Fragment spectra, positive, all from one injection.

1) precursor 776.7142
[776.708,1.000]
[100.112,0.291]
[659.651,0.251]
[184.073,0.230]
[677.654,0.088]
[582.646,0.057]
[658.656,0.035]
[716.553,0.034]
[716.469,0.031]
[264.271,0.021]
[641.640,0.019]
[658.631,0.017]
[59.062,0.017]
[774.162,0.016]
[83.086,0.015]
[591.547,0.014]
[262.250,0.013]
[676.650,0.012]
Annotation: Small ions: 100.112 C6H14N+, 83.086 C6H11+. It comes off at 9.0 min.

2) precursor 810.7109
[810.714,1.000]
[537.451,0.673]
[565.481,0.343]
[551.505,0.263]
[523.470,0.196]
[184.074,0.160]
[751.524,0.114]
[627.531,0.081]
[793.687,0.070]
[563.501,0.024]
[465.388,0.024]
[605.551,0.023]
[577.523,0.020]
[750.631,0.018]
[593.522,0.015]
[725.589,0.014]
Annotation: Best ion formula, uncertain: C49H96NO7+. (p = 0.83). It comes off at 9.2 min.
Fragment ions: 184.074 C9H12O4+•; 523.470 C33H63O4+; 537.451 C33H61O5+; 551.505 C35H67O4+; 565.481 C35H65O5+; 810.714 C49H96NO7+ (precursor)

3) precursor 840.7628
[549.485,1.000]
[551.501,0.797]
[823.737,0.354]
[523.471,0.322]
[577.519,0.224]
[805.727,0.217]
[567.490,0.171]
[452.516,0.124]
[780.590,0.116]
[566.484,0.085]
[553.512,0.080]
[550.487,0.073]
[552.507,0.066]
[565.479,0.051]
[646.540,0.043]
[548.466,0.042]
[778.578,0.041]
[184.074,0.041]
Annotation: Precursor loses NH3 to 823.737, H2O + NH3 to 805.727. It comes off at 9.3 min.

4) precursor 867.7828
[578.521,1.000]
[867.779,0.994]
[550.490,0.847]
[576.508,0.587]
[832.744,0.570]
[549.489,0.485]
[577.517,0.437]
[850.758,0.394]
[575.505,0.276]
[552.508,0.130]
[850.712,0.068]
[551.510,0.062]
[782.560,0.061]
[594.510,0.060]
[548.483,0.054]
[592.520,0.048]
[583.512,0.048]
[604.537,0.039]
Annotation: Precursor loses NH3 to 850.758, H2O + NH3 to 832.744. It comes off at 9.3 min.

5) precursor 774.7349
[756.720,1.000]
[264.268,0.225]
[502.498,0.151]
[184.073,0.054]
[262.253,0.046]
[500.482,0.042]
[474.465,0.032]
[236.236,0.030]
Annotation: Likely formula C50H95NO4 ([M+H]+, ion C50H96NO4+). (p = 0.81). It comes off at 9.4 min.
Fragment ions: 262.253 C18H32N+; 264.268 C18H34N+; 500.482 C34H62NO+; 502.498 C34H64NO+; 756.720 C50H94NO3+ (loss of H2O)

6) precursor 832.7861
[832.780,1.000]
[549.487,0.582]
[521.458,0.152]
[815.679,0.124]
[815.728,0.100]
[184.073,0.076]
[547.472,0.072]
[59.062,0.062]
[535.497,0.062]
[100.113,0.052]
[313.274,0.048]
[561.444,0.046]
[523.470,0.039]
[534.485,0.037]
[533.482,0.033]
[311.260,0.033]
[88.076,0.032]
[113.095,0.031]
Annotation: Small ions: 100.113 C6H14N+, 88.076 C4H10NO+. It comes off at 9.5 min.

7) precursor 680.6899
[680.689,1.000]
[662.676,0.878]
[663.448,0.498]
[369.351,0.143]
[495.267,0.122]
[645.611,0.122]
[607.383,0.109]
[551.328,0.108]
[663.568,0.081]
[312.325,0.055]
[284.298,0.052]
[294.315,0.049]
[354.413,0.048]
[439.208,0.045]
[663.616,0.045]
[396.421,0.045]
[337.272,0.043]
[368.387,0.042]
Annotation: The ion is C44H90NO3+. It comes off at 9.5 min.

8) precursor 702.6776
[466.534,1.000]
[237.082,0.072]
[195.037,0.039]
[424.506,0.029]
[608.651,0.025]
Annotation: Likely the lipid Cer 44:0;O2 (C44H89NO3, [M+Na]+). This ion alone may not settle the call. (p = 0.87). It comes off at 9.5 min.
Fragment ions: 466.534 C32H68N+

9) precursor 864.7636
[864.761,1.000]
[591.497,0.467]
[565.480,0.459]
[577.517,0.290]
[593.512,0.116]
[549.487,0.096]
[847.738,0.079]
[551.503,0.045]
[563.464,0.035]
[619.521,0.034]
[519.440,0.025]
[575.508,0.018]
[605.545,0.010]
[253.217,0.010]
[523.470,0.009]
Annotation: Best ion formula, uncertain: C53H102NO7+. It comes off at 9.5 min.
Fragment ions: 519.440 C33H59O4+; 549.487 C35H65O4+; 551.503 C35H67O4+; 565.480 C35H65O5+; 577.517 C37H69O4+; 591.497 C37H67O5+; 593.512 C37H69O5+; 847.738 C53H99O7+ (loss of NH3); 864.761 C53H102NO7+ (precursor)

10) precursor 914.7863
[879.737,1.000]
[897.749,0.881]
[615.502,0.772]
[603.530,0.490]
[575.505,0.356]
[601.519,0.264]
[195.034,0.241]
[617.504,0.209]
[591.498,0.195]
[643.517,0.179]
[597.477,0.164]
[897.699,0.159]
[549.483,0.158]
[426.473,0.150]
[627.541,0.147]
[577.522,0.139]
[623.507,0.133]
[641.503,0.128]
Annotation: The ion is C57H104NO7+. It comes off at 9.5 min.

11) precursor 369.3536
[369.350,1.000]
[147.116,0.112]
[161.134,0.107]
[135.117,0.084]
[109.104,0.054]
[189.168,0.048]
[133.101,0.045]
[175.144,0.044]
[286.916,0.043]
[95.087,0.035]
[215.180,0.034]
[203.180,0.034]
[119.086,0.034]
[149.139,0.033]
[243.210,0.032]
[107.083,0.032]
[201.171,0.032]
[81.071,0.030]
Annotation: Best ion formula, uncertain: C27H45+. May be an in-source fragment. It comes off at 9.5 min.

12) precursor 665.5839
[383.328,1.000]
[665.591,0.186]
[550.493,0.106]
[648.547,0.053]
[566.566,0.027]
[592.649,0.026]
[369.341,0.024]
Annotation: Best ion formula, uncertain: C45H77O3+. This scan alone may not settle the call. It comes off at 9.6 min.

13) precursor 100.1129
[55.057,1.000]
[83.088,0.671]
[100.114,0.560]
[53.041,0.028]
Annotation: The ion is C6H14N+. It comes off at 9.7 min.

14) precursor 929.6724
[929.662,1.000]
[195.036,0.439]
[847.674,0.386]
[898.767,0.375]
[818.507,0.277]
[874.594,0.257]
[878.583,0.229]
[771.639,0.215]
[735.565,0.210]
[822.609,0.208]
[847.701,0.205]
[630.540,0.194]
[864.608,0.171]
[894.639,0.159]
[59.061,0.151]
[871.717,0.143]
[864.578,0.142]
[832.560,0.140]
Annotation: Precursor loses H2O + NH3 to 894.639. Small ions: 59.061 C2H7N2+. It comes off at 9.8 min.

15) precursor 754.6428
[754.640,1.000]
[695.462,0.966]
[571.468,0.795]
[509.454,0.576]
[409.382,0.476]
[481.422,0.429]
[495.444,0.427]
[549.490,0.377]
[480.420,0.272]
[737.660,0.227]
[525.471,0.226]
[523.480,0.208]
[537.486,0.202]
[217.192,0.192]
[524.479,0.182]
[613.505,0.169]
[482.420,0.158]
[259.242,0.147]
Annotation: Unassigned. It comes off at 9.8 min.

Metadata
Sample origin: Homo sapiens
Strain: HepG2
Method: positive mode QTOF
Material: cultured liver cells
Dataset: Metabolomics Workbench ST000665 - GNPS - Nonalcoholic fatty liver disease (NAFLD) Studies
Tags: Metabolomics Workbench, ST000665, MS analysis
